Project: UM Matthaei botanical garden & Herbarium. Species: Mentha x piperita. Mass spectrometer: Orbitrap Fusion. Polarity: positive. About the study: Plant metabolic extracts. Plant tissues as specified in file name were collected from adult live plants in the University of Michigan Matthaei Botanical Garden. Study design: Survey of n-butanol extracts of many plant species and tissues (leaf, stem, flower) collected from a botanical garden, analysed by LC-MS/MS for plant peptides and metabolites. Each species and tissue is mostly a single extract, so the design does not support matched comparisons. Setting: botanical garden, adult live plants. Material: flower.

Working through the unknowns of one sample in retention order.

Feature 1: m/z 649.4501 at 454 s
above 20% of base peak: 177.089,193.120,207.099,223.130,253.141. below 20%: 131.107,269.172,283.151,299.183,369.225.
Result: Tentative composition C32H66NaO11+. This ion alone may not settle the call. (p = 0.50).
Peak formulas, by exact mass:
299.183 = C14H28NaO5+
269.172 = C13H26NaO4+
131.107 = C7H15O2+

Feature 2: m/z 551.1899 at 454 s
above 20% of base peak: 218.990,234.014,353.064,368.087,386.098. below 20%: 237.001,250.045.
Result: Likely formula C28H32O10 ([M+Na]+, ion C28H32NaO10+). (p = 0.86).
Peak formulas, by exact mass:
386.098 = C18H19NaO8+•
368.087 = C18H17NaO7+•
353.064 = C17H14NaO7+
234.014 = C9H7NaO6+•

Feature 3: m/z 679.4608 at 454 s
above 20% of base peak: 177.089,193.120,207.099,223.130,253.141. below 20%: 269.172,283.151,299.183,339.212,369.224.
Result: [M+Na]+ of C33H68O12; best candidate, uncertain: PPG (11), CC(O)COC(C)COC(C)COC(C)COC(C)COC(C)COC(C)COC(C)COC(C)COC(C)COC(C)CO. This ion alone may not settle the call. (p = 0.51).
Peak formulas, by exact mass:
299.183 = C14H28NaO5+
269.172 = C13H26NaO4+

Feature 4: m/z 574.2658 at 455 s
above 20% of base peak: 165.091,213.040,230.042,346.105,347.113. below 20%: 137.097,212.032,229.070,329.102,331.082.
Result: Ranked ion formulas (unconfirmed): C30H40NO10+ (score 0.59, explains 92%). If C30H40NO10+: peaks explained: 347.113 C18H19O7+, 229.070 C10H13O6+, 213.040 C9H9O6+, 165.091 C10H13O2+. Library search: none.

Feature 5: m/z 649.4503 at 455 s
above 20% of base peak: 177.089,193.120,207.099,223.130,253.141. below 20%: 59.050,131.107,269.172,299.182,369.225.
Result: Ranked ion formulas (unconfirmed): C32H66NaO11+ (score 0.15, explains 96%). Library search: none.

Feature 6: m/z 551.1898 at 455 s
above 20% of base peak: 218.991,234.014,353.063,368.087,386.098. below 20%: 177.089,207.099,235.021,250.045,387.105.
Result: Likely formula C28H32O10 ([M+Na]+, ion C28H32NaO10+). (p = 0.86).
Peak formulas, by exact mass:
386.098 = C18H19NaO8+•
368.087 = C18H17NaO7+•
353.063 = C17H14NaO7+
234.014 = C9H7NaO6+•

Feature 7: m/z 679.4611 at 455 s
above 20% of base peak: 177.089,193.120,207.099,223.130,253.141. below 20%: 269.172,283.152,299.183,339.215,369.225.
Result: Likely PPG (11), CC(O)COC(C)COC(C)COC(C)COC(C)COC(C)COC(C)COC(C)COC(C)COC(C)COC(C)CO (C33H68O12, [M+Na]+). This ion alone may not settle the call. (p = 0.70).
Peak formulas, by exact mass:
299.183 = C14H28NaO5+
269.172 = C13H26NaO4+

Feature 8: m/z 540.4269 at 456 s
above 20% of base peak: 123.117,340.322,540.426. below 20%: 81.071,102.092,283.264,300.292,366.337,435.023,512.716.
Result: Likely formula C31H57NO6 ([M+H]+, ion C31H58NO6+). (p = 0.78).
Chance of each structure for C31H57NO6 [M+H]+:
CCCCCCCCCCCCCCCC(=O)OCCN1C(C)(C)CC(OC(=O)CCC(=O)O)CC1(C)C (in silico) 0.23
something else 0.77
Peak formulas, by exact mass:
540.426 = C31H58NO6+ precursor
340.322 = C21H42NO2+
283.264 = C18H35O2+
123.117 = C9H15+
102.092 = C5H12NO+

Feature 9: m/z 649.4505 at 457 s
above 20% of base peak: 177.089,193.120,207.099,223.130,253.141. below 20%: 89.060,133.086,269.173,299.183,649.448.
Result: Small ions: 89.060 C4H9O2+. Ranked ion formulas (unconfirmed): C32H66NaO11+ (score 0.14, explains 92%). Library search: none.

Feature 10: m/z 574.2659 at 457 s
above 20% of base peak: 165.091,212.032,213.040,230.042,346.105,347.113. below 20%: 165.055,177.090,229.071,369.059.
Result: Ranked ion formulas (unconfirmed): C30H40NO10+ (score 0.50, explains 82%). If C30H40NO10+: peaks explained: 347.113 C18H19O7+, 229.071 C10H13O6+, 213.040 C9H9O6+, 165.091 C10H13O2+. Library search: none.

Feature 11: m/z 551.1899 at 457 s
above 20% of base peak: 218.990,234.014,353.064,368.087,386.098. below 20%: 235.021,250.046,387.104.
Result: Likely formula C28H32O10 ([M+Na]+, ion C28H32NaO10+). (p = 0.86).
Peak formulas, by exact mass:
386.098 = C18H19NaO8+•
368.087 = C18H17NaO7+•
353.064 = C17H14NaO7+
250.046 = C10H11NaO6+•
234.014 = C9H7NaO6+•

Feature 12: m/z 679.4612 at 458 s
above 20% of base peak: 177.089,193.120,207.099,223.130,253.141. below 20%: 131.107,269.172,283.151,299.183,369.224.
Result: [M+Na]+ of C33H68O12; best candidate, uncertain: PPG (11), CC(O)COC(C)COC(C)COC(C)COC(C)COC(C)COC(C)COC(C)COC(C)COC(C)COC(C)CO. This ion alone may not settle the call. (p = 0.68).
Peak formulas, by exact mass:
299.183 = C14H28NaO5+
269.172 = C13H26NaO4+
131.107 = C7H15O2+

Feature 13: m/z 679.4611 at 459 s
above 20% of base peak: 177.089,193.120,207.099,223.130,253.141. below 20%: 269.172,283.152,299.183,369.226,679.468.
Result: Likely PPG (11), CC(O)COC(C)COC(C)COC(C)COC(C)COC(C)COC(C)COC(C)COC(C)COC(C)COC(C)CO (C33H68O12, [M+Na]+). This ion alone may not settle the call. (p = 0.73).
Peak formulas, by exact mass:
679.468 = C33H68NaO12+ precursor
299.183 = C14H28NaO5+
269.172 = C13H26NaO4+

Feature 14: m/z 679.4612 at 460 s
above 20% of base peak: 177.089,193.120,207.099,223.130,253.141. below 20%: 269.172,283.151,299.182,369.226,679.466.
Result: [M+Na]+ of C33H68O12; best candidate, uncertain: PPG (11), CC(O)COC(C)COC(C)COC(C)COC(C)COC(C)COC(C)COC(C)COC(C)COC(C)COC(C)CO. This ion alone may not settle the call. (p = 0.68).
Peak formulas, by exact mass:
679.466 = C33H68NaO12+ precursor
299.182 = C14H28NaO5+
269.172 = C13H26NaO4+

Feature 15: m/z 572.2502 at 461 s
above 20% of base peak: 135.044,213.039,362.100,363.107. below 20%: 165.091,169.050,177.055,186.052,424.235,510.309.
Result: Ranked ion formulas (unconfirmed): C30H38NO10+ (score 0.31, explains 88%). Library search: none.

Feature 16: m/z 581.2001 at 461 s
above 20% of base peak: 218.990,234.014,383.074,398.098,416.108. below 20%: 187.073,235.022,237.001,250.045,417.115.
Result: Ranked ion formulas (unconfirmed): C29H34NaO11+ (score 0.48, explains 100%). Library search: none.

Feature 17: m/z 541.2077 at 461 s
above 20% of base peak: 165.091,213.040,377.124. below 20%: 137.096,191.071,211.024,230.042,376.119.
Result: Ranked ion formulas (unconfirmed): C29H33O10+ (score 0.78, explains 95%). Top candidate: [M+H]+ of C29H32O10. If C29H33O10+: fragments: 377.124 C19H21O8+, 213.040 C9H9O6+, 165.091 C10H13O2+, 137.096 C9H13O+. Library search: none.

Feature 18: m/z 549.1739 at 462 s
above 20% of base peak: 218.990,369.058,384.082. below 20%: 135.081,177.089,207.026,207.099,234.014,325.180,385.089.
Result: Likely formula C28H30O10 ([M+Na]+, ion C28H30NaO10+). (p = 0.83).
Peak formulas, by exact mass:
385.089 = C18H18NaO8+
384.082 = C18H17NaO8+•
369.058 = C17H14NaO8+
325.180 = C21H25O3+
207.099 = C10H16NaO3+
207.026 = C8H8NaO5+
177.089 = C9H14NaO2+
135.081 = C9H11O+

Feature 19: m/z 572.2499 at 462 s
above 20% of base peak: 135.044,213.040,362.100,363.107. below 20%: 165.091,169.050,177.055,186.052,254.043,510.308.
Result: Ranked ion formulas (unconfirmed): C30H38NO10+ (score 0.56, explains 93%). If C30H38NO10+: main product ions: 363.107 C18H19O8+, 213.040 C9H9O6+, 177.055 C10H9O3+, 169.050 C8H9O4+, 165.091 C10H13O2+, 135.044 C8H7O2+. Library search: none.

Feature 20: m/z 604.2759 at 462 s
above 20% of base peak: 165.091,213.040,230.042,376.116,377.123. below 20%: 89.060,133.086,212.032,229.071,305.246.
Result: Ranked ion formulas (unconfirmed): C31H42NO11+ (score 0.57, explains 95%). If C31H42NO11+: fragment formulas: 377.123 C19H21O8+, 229.071 C10H13O6+, 213.040 C9H9O6+, 165.091 C10H13O2+, 133.086 C6H13O3+, 89.060 C4H9O2+. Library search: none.

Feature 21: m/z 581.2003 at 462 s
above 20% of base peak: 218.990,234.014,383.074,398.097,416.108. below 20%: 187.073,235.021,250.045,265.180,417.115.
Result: Ranked ion formulas (unconfirmed): C29H34NaO11+ (score 0.43, explains 94%). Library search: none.

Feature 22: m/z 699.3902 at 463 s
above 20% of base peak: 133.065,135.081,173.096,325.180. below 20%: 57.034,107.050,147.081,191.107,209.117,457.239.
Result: [M+H]+ of C43H54O8; a weak lead is CCCCOCC(O)COc1ccc(C(C)(C)c2ccc(OCC(O)COc3ccc(C(C)(C)c4ccc(OCC5CO5)cc4)cc3)cc2)cc1 or something close to it. (p = 0.52).
Chance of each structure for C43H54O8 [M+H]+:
CCCCOCC(O)COc1ccc(C(C)(C)c2ccc(OCC(O)COc3ccc(C(C)(C)c4ccc(OCC5CO5)cc4)cc3)cc2)cc1 0.40
CC(C)COCC(O)COc1ccc(C(C)(C)c2ccc(OCC(O)COc3ccc(C(C)(C)c4ccc(OCC5CO5)cc4)cc3)cc2)cc1 0.12
something else 0.48
Peak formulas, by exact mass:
457.239 = C30H33O4+
325.180 = C21H25O3+
209.117 = C12H17O3+
191.107 = C12H15O2+
173.096 = C12H13O+
147.081 = C10H11O+
135.081 = C9H11O+
133.065 = C9H9O+
107.050 = C7H7O+
57.034 = C3H5O+

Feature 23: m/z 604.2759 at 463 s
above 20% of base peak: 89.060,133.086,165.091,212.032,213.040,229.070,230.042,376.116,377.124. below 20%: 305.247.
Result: Small ions: 89.060 C4H9O2+. Commonly read as 89.060 (polyethylene glycol unit), though other structures fit. Ranked ion formulas (unconfirmed): C31H42NO11+ (score 0.50, explains 94%). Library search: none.

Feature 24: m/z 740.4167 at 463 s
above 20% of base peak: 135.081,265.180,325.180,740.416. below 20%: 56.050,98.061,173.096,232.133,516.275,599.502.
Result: Tentative composition C45H58NO8+. (p = 0.59).
Peak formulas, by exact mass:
740.416 = C45H58NO8+ precursor
516.275 = C32H38NO5+
325.180 = C21H25O3+
265.180 = C16H25O3+
232.133 = C14H18NO2+
173.096 = C12H13O+
135.081 = C9H11O+
98.061 = C5H8NO+
56.050 = C3H6N+

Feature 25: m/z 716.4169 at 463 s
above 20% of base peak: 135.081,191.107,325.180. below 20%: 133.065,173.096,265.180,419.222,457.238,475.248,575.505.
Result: [M+NH4]+ of C43H54O8; a weak lead is CCCCOCC(O)COc1ccc(C(C)(C)c2ccc(OCC(O)COc3ccc(C(C)(C)c4ccc(OCC5CO5)cc4)cc3)cc2)cc1 or something close to it. (p = 0.51).
Chance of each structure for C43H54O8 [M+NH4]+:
CCCCOCC(O)COc1ccc(C(C)(C)c2ccc(OCC(O)COc3ccc(C(C)(C)c4ccc(OCC5CO5)cc4)cc3)cc2)cc1 0.37
CC(C)COCC(O)COc1ccc(C(C)(C)c2ccc(OCC(O)COc3ccc(C(C)(C)c4ccc(OCC5CO5)cc4)cc3)cc2)cc1 0.15
something else 0.48
Peak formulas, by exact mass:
475.248 = C30H35O5+
457.238 = C30H33O4+
419.222 = C27H31O4+
325.180 = C21H25O3+
265.180 = C16H25O3+
191.107 = C12H15O2+
173.096 = C12H13O+
135.081 = C9H11O+
133.065 = C9H9O+

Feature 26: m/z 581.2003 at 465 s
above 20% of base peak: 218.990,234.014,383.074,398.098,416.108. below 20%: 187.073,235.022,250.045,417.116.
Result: Ranked ion formulas (unconfirmed): C29H34NaO11+ (score 0.37, explains 100%). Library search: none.

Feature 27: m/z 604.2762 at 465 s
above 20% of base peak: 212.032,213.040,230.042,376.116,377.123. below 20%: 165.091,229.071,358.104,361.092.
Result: Ranked ion formulas (unconfirmed): C31H42NO11+ (score 0.53, explains 93%). If C31H42NO11+: main product ions: 377.123 C19H21O8+, 229.071 C10H13O6+, 213.040 C9H9O6+, 165.091 C10H13O2+. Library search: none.

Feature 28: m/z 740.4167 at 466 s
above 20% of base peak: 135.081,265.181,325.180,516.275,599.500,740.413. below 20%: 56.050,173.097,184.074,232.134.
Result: Tentative composition C45H58NO8+. (p = 0.59).
Peak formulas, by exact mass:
740.413 = C45H58NO8+ precursor
516.275 = C32H38NO5+
325.180 = C21H25O3+
265.181 = C16H25O3+
232.134 = C14H18NO2+
184.074 = C9H12O4+•
173.097 = C12H13O+
135.081 = C9H11O+
56.050 = C3H6N+

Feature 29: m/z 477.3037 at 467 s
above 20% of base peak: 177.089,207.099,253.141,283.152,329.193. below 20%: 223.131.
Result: No confident formula. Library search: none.

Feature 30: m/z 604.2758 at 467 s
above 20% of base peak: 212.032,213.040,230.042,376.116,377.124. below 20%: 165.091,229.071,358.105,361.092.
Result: Ranked ion formulas (unconfirmed): C31H42NO11+ (score 0.58, explains 96%). If C31H42NO11+: fragment formulas: 377.124 C19H21O8+, 229.071 C10H13O6+, 213.040 C9H9O6+, 165.091 C10H13O2+. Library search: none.

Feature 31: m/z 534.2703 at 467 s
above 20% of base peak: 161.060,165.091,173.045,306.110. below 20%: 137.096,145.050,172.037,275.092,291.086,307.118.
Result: Ranked ion formulas (unconfirmed): C28H40NO9+ (score 0.82, explains 100%). If C28H40NO9+: peaks explained: 307.118 C16H19O6+, 173.045 C7H9O5+, 165.091 C10H13O2+, 161.060 C10H9O2+, 145.050 C6H9O4+. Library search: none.

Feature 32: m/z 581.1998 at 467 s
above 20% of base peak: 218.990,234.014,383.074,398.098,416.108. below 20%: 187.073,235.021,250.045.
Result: Ranked ion formulas (unconfirmed): C29H34NaO11+ (score 0.62, explains 97%). Top candidate: [M+Na]+ of C29H34O11. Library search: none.

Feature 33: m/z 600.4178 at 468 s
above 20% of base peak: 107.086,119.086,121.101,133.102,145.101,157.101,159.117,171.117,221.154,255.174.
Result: Small ions: 171.117 C13H15+, 159.117 C12H15+, 157.101 C12H13+, 145.101 C11H13+, 133.102 C10H13+, 121.101 C9H13+, 119.086 C9H11+, 107.086 C8H11+. Ranked ion formulas (unconfirmed): C36H59NO4P+ (score 0.23, explains 100%). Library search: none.

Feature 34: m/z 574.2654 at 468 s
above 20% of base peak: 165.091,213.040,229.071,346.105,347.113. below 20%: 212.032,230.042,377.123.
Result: Tentative composition C34H37N3NaO4+. This ion alone may not settle the call. (p = 0.50).
Peak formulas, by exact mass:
347.113 = C19H18NNaO4+•
346.105 = C19H17NNaO4+
230.042 = C10H9NNaO4+
229.071 = C11H12NNaO3+•
213.040 = C10H8NNaO3+•
212.032 = C10H7NNaO3+
165.091 = C10H13O2+
